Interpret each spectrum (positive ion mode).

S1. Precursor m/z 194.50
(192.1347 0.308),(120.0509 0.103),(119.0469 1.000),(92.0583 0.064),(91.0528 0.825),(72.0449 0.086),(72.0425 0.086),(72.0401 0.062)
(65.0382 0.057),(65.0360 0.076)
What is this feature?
No annotation. RT = 8.2 min

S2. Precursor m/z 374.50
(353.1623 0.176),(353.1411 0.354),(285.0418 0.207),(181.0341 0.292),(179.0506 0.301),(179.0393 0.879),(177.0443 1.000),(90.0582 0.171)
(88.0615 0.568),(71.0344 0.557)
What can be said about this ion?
No confident match or formula. RT = 8.2 min

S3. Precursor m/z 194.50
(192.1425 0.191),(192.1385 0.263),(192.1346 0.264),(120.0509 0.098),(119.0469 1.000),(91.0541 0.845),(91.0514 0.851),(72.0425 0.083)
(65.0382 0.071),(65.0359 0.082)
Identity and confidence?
Not annotated. RT = 8.2 min

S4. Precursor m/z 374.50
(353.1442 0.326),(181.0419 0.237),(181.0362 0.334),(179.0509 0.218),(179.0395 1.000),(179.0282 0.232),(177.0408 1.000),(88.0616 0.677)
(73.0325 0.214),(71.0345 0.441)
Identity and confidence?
Unknown. RT = 8.3 min

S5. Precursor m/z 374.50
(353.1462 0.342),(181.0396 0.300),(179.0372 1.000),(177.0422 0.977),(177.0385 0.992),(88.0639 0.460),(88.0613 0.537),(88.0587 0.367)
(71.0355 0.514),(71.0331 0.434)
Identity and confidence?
Not annotated. RT = 8.3 min

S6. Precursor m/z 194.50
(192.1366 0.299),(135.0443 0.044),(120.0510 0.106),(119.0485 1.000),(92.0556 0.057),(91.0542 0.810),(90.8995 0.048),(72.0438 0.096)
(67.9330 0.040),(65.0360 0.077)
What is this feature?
Unassigned. RT = 8.4 min

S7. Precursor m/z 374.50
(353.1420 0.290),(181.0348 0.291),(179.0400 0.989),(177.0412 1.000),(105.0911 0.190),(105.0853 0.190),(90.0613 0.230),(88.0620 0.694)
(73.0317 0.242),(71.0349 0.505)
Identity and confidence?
By mass alone: 105.0911 C5H13O2+. RT = 8.4 min

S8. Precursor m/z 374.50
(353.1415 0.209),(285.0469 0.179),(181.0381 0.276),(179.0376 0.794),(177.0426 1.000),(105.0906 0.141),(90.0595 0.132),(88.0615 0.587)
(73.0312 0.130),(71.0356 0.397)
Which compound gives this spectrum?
By mass alone: 105.0906 C5H13O2+. RT = 8.5 min

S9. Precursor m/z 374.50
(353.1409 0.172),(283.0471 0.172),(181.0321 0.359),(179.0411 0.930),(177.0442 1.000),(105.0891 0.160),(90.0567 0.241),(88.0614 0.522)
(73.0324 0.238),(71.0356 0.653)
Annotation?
No annotation. RT = 8.6 min

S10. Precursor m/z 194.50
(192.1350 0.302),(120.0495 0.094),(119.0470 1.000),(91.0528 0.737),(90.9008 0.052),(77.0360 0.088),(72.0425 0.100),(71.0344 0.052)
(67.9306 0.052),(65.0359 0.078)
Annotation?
Unassigned. RT = 8.6 min

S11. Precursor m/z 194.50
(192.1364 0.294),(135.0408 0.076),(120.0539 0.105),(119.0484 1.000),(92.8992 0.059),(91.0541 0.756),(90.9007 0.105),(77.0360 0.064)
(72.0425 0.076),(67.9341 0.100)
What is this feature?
No confident match or formula. RT = 8.7 min

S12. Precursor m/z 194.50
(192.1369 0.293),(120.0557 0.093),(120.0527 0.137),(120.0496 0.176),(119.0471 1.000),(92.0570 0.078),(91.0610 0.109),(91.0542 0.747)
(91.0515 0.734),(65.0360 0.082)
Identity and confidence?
Not annotated. RT = 8.8 min

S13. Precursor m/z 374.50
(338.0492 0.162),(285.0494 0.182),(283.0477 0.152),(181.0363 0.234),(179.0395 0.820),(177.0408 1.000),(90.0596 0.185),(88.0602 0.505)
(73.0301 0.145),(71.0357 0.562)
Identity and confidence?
No annotation. RT = 8.8 min

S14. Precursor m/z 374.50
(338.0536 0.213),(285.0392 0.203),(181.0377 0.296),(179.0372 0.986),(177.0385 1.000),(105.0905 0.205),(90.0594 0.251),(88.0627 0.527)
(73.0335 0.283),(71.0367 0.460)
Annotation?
Unknown. RT = 8.8 min

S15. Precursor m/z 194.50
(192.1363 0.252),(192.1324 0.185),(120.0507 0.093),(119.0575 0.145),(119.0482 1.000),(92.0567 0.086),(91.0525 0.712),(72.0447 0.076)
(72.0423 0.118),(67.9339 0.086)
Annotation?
Unassigned. RT = 8.8 min

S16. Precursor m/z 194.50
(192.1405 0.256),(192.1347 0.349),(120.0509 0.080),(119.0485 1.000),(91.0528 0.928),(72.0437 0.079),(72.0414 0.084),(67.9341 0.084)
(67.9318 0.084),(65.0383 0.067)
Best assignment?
Not annotated. RT = 8.9 min

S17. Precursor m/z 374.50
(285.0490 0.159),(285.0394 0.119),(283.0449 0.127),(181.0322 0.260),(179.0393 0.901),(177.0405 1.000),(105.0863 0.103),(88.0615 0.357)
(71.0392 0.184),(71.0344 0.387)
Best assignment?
No confident match or formula. RT = 8.9 min

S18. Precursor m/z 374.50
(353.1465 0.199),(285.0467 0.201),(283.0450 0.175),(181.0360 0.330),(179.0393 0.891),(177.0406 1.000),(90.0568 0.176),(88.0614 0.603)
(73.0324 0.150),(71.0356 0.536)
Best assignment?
Not annotated. RT = 8.9 min

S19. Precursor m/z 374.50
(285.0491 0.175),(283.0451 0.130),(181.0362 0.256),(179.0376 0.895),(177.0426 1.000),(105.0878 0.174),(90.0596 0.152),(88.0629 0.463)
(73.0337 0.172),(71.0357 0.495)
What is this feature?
Unassigned. RT = 8.9 min

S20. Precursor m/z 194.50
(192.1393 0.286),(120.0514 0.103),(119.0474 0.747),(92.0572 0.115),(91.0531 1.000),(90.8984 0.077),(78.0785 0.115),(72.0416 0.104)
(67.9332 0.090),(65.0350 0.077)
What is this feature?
Unknown. RT = 8.9 min

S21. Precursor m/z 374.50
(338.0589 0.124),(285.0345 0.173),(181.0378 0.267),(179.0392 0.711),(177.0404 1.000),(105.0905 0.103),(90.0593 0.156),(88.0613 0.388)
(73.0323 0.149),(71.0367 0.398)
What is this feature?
Unassigned. RT = 9.0 min

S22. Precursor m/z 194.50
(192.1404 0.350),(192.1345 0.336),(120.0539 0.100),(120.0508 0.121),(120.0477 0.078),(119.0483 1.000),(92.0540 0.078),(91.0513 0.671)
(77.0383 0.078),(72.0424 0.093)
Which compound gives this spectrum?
Not annotated. RT = 9.0 min

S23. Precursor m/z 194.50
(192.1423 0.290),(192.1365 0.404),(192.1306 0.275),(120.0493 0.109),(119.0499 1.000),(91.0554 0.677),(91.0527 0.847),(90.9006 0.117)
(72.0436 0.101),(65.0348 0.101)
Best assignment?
Unassigned. RT = 9.0 min

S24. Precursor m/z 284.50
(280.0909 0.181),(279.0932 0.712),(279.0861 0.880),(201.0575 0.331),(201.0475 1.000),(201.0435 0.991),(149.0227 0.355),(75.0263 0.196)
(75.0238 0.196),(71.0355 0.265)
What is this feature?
No confident match or formula. RT = 9.0 min

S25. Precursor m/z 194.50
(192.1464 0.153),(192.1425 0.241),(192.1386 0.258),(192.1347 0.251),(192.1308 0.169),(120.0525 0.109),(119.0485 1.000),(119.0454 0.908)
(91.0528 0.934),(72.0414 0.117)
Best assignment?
No annotation. RT = 9.1 min

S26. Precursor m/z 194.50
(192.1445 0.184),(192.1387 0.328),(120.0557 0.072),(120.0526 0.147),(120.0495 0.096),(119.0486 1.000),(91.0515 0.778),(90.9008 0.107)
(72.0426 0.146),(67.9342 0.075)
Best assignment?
No confident match or formula. RT = 9.2 min

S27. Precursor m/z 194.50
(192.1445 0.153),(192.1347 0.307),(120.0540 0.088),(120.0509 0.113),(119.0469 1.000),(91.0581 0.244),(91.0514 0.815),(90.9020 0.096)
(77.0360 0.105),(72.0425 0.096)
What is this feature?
Unassigned. RT = 9.2 min

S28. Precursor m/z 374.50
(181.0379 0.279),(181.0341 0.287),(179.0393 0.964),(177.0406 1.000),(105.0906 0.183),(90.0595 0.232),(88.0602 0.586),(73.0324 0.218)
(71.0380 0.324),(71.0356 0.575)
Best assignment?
By mass alone: 105.0906 C5H13O2+. RT = 9.2 min

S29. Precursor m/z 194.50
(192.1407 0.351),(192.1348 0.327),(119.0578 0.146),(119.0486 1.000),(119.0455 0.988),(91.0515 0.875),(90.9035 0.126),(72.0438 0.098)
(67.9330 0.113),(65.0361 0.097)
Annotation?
No annotation. RT = 9.2 min

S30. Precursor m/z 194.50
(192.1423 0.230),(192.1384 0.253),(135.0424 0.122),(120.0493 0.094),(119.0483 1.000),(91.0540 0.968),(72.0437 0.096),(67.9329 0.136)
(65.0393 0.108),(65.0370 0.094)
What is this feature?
No annotation. RT = 9.2 min

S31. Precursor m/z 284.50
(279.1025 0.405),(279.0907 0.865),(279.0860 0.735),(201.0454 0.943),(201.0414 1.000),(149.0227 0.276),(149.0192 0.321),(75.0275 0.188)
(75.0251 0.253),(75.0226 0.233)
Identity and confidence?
Unassigned. RT = 9.2 min

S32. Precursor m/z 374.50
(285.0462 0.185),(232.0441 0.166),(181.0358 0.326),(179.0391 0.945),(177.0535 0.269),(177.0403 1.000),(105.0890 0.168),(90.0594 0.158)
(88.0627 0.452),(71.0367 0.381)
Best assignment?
No annotation. RT = 9.2 min

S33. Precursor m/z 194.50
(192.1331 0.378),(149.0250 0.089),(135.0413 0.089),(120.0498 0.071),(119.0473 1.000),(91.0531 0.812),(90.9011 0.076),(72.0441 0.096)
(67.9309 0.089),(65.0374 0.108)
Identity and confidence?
Not annotated. RT = 9.2 min

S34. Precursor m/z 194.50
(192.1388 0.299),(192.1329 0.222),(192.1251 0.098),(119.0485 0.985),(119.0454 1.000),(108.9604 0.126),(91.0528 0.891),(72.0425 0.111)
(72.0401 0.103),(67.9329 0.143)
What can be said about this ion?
No confident match or formula. RT = 9.3 min

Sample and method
Organism listed for the study: Water
This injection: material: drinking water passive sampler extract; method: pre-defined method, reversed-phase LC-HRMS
